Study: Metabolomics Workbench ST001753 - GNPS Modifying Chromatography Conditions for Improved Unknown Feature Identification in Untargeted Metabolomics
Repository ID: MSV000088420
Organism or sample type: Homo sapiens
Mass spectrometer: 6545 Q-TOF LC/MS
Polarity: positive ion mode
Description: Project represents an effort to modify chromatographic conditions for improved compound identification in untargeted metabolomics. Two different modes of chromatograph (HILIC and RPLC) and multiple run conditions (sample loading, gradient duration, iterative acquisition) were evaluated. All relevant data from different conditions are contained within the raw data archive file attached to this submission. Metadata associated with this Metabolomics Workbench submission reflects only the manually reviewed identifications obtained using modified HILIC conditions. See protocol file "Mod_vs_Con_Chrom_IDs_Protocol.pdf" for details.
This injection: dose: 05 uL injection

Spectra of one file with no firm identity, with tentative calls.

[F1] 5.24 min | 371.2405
• 70.0652   24 [C4H8N+]
• 82.0657   8 [C5H8N+]
• 110.0687   13
• 118.0854   8 [C5H12NO2+]
• 140.0794   12
• 157.1080   27 [C6H13N4O+]
• 215.1380   26 [C10H19N2O3+]
• 236.0678   8
• 237.1364   21 [C13H19NO3+•]
• 249.0334   14
• 254.1603   41 [C11H20N5O2+]
• 280.9094   8
• 312.1949   13
• 335.2192   9 [C16H27N6O2+]
• 353.2288   29 [C16H29N6O3+]
• 353.9458   10
• 354.2120   27
• 371.2382   100 [C16H31N6O4+ precursor]
Call: Ion formula probably C16H31N6O4+. (p = 0.87)

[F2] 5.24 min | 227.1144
• 55.0192   23
• 60.0547   15
• 70.0653   100 [C4H8N+]
• 72.0552   9
• 79.0557   21
• 81.0699   33 [C6H9+]
• 96.0439   11 [C5H6NO+]
• 98.9335   21
• 101.0803   15
• 106.0650   27 [C7H8N+]
• 113.9400   15
• 115.0479   26
• 127.0992   9
• 140.8925   9
• 150.0553   22 [C8H8NO2+]
• 166.0649   9
• 183.0614   10
• 192.0739   15
Call: Likely formula C9H14N4O3 ([M+H]+, ion C9H15N4O3+). (p = 0.84).
Possible structures for C9H14N4O3 [M+H]+ (probability): Nimorazole, O=[N+]([O-])c1cncn1CCN1CCOCC1 0.28; something else 0.72

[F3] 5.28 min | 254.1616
• 60.0556   3
• 67.0280   3
• 70.0643   7 [C4H8N+]
• 98.0611   4
• 132.9959   21
• 148.9910   42
• 149.9953   3
• 150.1105   2
• 154.0754   3
• 159.0594   2
• 167.1186   11 [C9H15N2O+]
• 178.9902   3
• 194.1296   4 [C10H16N3O+]
• 195.1125   100 [C10H15N2O2+]
• 196.1181   3
• 210.1694   2
• 237.1321   5
• 254.1613   11 [C11H20N5O2+ precursor]
Call: Ion formula probably C11H20N5O2+. The call may need more than this one scan. (p = 0.81).
Possible structures for C11H19N5O2 [M+H]+ (probability): Verpacamide A, NC(N)=NCCCC1NC(=O)C2CCCN2C1=O 0.40; something else 0.60

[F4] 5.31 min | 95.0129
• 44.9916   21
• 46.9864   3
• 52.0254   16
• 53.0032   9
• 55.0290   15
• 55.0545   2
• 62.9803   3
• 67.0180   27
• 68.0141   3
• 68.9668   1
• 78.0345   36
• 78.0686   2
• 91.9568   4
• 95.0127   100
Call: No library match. Formula: undetermined. Losses from the precursor: CO to 67.0180, C2H2O to 53.0032. Low-mass fragments fit 67.0180 C4H3O+.

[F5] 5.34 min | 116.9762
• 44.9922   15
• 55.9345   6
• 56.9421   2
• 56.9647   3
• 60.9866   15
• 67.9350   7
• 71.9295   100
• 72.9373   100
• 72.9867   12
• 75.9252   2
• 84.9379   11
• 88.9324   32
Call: Likely inorganic or metal-containing ion. (p = 0.80)

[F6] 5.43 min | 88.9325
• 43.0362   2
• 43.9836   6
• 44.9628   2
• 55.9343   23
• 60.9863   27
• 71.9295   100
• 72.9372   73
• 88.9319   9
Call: Likely inorganic or metal-containing ion. (p = 0.80)

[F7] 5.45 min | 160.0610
• 42.0344   26 [C2H4N+]
• 51.9408   52
• 56.0499   100 [C3H6N+]
• 56.9407   9
• 58.0303   17
• 60.0444   49 [C2H6NO+]
• 68.0496   11 [C4H6N+]
• 70.0656   11 [C4H8N+]
• 74.0611   43
• 86.0600   58 [C4H8NO+]
• 96.0810   10
• 96.9368   10
• 102.0559   22
• 114.0549   24 [C5H8NO2+]
• 114.9475   9
• 118.9804   14
• 127.9783   14
• 143.0746   10
Call: Likely formula C6H9NO4 ([M+H]+, ion C6H10NO4+). Likely class: Carboxylic acids and derivatives. (p = 0.77).
Possible structures for C6H11NO5 [M+H-H2O]+ (probability): N-(2-hydroxyethyl)iminodiacetic acid, O=C(O)CN(CCO)CC(=O)O 0.15; something else 0.85

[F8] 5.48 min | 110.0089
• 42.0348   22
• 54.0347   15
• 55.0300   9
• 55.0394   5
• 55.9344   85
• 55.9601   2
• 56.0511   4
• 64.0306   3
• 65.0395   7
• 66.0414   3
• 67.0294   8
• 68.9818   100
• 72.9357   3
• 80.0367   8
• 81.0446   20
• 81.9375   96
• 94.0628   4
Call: Likely inorganic or metal-containing ion. (p = 0.80)

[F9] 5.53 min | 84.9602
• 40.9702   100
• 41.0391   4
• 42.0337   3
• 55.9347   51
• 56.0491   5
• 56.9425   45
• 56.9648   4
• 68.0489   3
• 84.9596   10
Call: Likely inorganic or metal-containing ion. (p = 0.80)

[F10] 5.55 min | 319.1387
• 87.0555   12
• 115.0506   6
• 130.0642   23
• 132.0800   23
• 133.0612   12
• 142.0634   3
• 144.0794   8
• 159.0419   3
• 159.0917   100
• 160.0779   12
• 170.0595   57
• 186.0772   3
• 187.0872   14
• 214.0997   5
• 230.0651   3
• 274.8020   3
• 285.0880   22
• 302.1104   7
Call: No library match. Formula: undetermined. Low-mass fragments fit 159.0917 C10H11N2+, 87.0555 C3H7N2O+.

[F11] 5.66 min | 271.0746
• 41.0385   4
• 42.0338   4
• 54.0340   2
• 73.0646   5 [C4H9O+]
• 81.9512   5
• 98.9610   3
• 102.9474   2
• 110.0714   2
• 122.0599   4
• 140.0164   100 [C6H6NOS+]
• 149.0038   4
• 162.8805   2
• 166.0313   22 [C8H8NOS+]
• 182.0260   15 [C8H8NO2S+ (piece *Sc1cc(NC(C)=O)ccc1O)]
• 208.0436   22
• 209.8926   2
Call: [M+H]+ of C11H14N2O4S, probably 3-(Cystein-S-yl)paracetamol, CC(=O)Nc1ccc(O)c(SCC(N)C(=O)O)c1. Likely class: Carboxylic acids and derivatives. (p = 0.72).
Possible structures for C11H14N2O4S [M+H]+ (probability): 3-(Cystein-S-yl)paracetamol, CC(=O)Nc1ccc(O)c(SCC(N)C(=O)O)c1 0.72; CC(=O)Nc1ccc(O)cc1SCC(N)C(=O)O 0.04; something else 0.24

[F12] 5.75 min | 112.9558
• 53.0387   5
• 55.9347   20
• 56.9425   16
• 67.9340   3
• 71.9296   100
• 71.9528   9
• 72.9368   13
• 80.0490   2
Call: Likely inorganic or metal-containing ion. (p = 0.80)

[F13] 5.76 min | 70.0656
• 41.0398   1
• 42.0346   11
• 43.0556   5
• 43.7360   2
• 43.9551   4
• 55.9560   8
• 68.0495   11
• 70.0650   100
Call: Ion formula probably C4H8N+. The call may need more than this one scan.

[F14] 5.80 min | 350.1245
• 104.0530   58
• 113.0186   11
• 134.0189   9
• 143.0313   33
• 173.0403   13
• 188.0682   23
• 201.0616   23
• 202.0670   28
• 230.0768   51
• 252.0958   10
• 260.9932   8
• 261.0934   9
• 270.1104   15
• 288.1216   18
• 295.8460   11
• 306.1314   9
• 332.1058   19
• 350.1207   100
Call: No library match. Formula: undetermined.

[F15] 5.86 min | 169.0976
• 44.0498   4
• 70.0272   2
• 70.0654   100 [C4H8N+]
• 72.0448   16 [C3H6NO+]
• 84.9527   2
• 96.0818   2
• 96.9372   3
• 98.0596   8 [C5H8NO+]
• 113.1067   2
• 122.9495   3
• 125.1074   2
• 169.0970   11 [C8H13N2O2+ precursor]
Call: [M+H]+ of C8H12N2O2; best candidate, uncertain: Cyclo(-Ala-Pro), CC1N=C(O)C2CCCN2C1=O. (p = 0.66).
Possible structures for C8H12N2O2 [M+H]+ (probability): Cyclo(-Ala-Pro), CC1N=C(O)C2CCCN2C1=O 0.66; something else 0.34
